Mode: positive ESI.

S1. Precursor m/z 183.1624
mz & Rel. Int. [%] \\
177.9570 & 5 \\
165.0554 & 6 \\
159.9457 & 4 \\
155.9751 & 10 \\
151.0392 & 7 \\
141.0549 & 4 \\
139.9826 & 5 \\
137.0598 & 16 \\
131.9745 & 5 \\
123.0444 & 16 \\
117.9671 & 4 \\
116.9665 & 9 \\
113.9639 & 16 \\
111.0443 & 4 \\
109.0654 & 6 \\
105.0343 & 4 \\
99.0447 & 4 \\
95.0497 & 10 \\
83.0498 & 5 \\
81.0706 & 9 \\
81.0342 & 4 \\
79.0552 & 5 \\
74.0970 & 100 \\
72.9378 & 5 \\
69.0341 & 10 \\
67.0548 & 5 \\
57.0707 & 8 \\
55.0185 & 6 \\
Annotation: Small ions: 74.0970 C4H12N+. Retention time: 65 s.

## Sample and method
Source given for the study: environmental samples
MS platform: Q Exactive HF
Preparation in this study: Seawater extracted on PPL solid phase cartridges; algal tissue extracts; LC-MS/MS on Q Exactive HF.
Sample metadata: setting: kelp forest site 1; material: algal tissue extract
Project: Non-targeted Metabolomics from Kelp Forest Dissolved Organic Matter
